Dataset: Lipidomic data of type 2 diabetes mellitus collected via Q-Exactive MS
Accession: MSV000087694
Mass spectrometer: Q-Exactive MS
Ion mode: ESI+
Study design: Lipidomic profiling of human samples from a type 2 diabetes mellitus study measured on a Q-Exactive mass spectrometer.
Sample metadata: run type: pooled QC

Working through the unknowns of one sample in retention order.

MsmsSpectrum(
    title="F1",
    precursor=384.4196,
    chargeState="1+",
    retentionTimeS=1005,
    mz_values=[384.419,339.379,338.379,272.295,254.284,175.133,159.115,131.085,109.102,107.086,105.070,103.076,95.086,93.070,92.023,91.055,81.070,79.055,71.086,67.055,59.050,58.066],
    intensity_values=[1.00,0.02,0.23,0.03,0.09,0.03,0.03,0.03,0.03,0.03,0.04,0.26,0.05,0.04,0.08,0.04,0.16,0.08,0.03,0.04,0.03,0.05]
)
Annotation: Ion formula C25H54NO+; adduct and structure open. This scan alone may not settle the call.

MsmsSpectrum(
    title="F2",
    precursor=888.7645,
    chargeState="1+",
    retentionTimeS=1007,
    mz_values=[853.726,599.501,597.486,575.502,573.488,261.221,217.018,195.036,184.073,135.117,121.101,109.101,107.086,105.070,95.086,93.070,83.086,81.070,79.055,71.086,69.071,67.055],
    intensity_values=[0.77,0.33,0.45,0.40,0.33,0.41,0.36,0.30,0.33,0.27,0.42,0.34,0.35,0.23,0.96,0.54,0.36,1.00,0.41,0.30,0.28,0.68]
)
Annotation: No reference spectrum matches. No formula scored well. By mass alone: 135.117 C10H15+, 121.101 C9H13+, 109.101 C8H13+, 107.086 C8H11+, 105.070 C8H9+, 95.086 C7H11+, 93.070 C7H9+, 83.086 C6H11+, 81.070 C6H9+, 79.055 C6H7+, 71.086 C5H11+, 69.071 C5H9+, 67.055 C5H7+.

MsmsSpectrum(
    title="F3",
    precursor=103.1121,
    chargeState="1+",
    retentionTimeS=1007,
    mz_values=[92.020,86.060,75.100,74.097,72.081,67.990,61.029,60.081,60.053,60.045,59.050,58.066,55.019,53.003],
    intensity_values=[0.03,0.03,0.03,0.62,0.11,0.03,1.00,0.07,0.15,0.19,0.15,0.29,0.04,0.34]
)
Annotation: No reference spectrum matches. No formula scored well. By mass alone: 74.097 C4H12N+, 72.081 C4H10N+, 60.081 C3H10N+.

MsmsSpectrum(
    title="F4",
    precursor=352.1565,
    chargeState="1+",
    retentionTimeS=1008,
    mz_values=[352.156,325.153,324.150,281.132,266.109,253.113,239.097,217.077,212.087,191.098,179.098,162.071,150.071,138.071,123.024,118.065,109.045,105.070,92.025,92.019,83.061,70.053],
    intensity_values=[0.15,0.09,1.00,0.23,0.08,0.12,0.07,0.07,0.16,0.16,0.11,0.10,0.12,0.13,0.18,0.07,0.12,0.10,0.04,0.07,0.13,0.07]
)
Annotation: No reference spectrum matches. No formula scored well. By mass alone: 118.065 C8H8N+, 105.070 C8H9+, 83.061 C4H7N2+.

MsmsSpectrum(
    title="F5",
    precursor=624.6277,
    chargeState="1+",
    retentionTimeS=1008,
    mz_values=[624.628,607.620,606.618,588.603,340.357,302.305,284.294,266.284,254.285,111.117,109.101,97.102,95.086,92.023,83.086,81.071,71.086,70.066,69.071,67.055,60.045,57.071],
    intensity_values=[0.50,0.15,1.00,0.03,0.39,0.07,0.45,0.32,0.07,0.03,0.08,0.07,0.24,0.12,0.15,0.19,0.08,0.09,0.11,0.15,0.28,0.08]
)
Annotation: [M+H]+ of Cer 40:0;O2, C40H81NO3.

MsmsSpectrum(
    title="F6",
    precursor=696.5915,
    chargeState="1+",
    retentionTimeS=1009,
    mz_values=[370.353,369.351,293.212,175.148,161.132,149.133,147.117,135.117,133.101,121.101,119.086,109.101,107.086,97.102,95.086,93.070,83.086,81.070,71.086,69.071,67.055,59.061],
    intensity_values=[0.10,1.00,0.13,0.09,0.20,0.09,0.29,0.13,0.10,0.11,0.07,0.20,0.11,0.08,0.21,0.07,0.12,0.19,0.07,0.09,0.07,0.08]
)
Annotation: Ion C45H78NO4+, likely [M+NH4]+ of C45H74O4; structure open. Likely class: Steroids and steroid derivatives. Confidence 0.87.
Peaks:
  m/z 293.212 C18H29O3+
  m/z 175.148 C13H19+
  m/z 161.132 C12H17+
  m/z 149.133 C11H17+
  m/z 147.117 C11H15+
  m/z 135.117 C10H15+
  m/z 133.101 C10H13+
  m/z 121.101 C9H13+
  m/z 119.086 C9H11+
  m/z 109.101 C8H13+
  m/z 107.086 C8H11+
  m/z 97.102 C7H13+
  m/z 95.086 C7H11+
  m/z 93.070 C7H9+
  m/z 83.086 C6H11+
  m/z 81.070 C6H9+
  m/z 71.086 C5H11+
  m/z 69.071 C5H9+
  m/z 67.055 C5H7+

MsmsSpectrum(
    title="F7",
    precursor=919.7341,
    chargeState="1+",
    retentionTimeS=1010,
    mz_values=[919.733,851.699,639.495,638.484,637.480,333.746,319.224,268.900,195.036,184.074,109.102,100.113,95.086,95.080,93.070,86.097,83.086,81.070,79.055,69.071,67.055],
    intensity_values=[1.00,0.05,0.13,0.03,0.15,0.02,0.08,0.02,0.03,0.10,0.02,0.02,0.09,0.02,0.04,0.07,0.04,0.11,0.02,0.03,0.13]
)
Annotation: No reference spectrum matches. No formula scored well. By mass alone: 109.102 C8H13+, 100.113 C6H14N+, 95.086 C7H11+, 93.070 C7H9+, 86.097 C5H12N+, 83.086 C6H11+, 81.070 C6H9+, 79.055 C6H7+.

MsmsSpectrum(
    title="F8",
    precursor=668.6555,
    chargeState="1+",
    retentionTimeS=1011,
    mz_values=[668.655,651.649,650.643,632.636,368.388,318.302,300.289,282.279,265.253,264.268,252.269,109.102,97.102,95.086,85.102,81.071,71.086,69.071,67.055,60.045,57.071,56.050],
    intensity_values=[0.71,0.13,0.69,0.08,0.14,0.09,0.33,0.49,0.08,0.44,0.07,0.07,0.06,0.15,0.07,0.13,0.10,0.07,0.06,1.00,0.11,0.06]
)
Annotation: Likely the lipid Cer 42:0;O3 (C42H85NO4, [M+H]+). Confidence 0.72.
Peaks:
  m/z 668.655 precursor
  m/z 632.636 C42H82NO2+ (2 H2O lost)
  m/z 318.302 C18H40NO3+
  m/z 282.279 C18H36NO+
  m/z 265.253 C18H33O+
  m/z 252.269 C17H34N+
  m/z 109.102 C8H13+
  m/z 97.102 C7H13+
  m/z 95.086 C7H11+
  m/z 85.102 C6H13+
  m/z 81.071 C6H9+
  m/z 71.086 C5H11+
  m/z 69.071 C5H9+
  m/z 67.055 C5H7+
  m/z 60.045 C2H6NO+
  m/z 57.071 C4H9+
  m/z 56.050 C3H6N+
